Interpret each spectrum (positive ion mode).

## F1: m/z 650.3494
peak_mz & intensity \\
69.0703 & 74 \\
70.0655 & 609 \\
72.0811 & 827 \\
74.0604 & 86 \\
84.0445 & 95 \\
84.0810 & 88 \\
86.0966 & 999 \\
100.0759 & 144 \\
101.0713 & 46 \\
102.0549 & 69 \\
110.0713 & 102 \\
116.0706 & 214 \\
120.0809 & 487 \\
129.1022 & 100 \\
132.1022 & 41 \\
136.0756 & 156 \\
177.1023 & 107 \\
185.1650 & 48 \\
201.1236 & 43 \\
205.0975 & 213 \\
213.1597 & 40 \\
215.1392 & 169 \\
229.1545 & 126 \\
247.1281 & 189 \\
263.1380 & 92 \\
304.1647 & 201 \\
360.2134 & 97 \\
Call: By mass alone: 120.0809 C8H10N+, 116.0706 C5H10NO2+, 102.0549 C4H8NO2+, 86.0966 C5H12N+, 84.0810 C5H10N+, 84.0445 C4H6NO+, 74.0604 C3H8NO+, 72.0811 C4H10N+, 70.0655 C4H8N+, 69.0703 C5H9+. Formula: undetermined. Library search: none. Eluted at 2.7 min.

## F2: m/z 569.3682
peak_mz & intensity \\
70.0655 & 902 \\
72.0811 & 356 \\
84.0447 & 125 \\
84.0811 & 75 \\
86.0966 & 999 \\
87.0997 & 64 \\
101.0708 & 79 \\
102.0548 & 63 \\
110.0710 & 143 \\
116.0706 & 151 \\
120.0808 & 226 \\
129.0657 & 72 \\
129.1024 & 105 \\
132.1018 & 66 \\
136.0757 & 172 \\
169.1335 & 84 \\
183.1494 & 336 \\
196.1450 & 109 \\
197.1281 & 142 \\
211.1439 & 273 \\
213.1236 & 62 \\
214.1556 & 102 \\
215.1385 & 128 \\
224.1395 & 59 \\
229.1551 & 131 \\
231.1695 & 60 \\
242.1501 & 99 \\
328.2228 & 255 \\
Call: C27H49N6O7+; most likely C27H48N6O7 as [M+H]+. No structure assigned. Confidence 0.88. Eluted at 2.7 min.
Peak assignments: 70.0655 C4H8N+ | 72.0811 C4H10N+ | 84.0447 C4H6NO+ | 84.0811 C5H10N+ | 86.0966 C5H12N+ | 101.0708 C4H9N2O+ | 102.0548 C4H8NO2+ | 110.0710 C5H8N3+ | 116.0706 C5H10NO2+ | 120.0808 C8H10N+ | 129.0657 C5H9N2O2+ | 129.1024 C6H13N2O+ | 132.1018 C6H14NO2+ | 136.0757 C8H10NO+ | 169.1335 C9H17N2O+ | 183.1494 C10H19N2O+ | 196.1450 C10H18N3O+ | 197.1281 C10H17N2O2+ | 211.1439 C11H19N2O2+ | 213.1236 C10H17N2O3+ | 214.1556 C10H20N3O2+ | 215.1385 C10H19N2O3+ | 224.1395 C11H18N3O2+ | 229.1551 C11H21N2O3+ | 231.1695 C11H23N2O3+ | 242.1501 C11H20N3O3+ | 328.2228 C16H30N3O4+

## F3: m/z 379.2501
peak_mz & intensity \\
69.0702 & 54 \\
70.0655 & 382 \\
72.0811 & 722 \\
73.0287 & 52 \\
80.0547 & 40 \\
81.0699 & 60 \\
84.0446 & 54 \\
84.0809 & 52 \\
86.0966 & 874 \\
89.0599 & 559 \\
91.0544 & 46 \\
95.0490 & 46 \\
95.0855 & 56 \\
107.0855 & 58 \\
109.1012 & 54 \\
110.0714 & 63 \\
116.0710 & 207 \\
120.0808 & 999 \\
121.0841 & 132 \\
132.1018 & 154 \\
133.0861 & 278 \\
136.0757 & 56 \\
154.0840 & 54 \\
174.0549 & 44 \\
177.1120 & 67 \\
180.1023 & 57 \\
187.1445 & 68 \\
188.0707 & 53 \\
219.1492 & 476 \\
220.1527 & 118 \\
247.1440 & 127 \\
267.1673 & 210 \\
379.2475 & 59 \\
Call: By mass alone: 120.0808 C8H10N+, 116.0710 C5H10NO2+, 109.1012 C8H13+, 107.0855 C8H11+, 95.0855 C7H11+, 89.0599 C4H9O2+, 86.0966 C5H12N+, 84.0809 C5H10N+, 84.0446 C4H6NO+, 81.0699 C6H9+, 73.0287 C3H5O2+, 72.0811 C4H10N+, 70.0655 C4H8N+, 69.0702 C5H9+. Formula: undetermined. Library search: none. Eluted at 2.7 min.

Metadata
Source: Mus musculus
Acquired on: Q Exactive
Preparation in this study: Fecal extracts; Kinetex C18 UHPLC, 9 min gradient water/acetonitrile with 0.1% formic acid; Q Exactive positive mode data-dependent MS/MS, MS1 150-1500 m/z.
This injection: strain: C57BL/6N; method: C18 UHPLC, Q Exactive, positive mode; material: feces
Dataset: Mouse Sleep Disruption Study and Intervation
Keywords: Sleep Disruption
Repository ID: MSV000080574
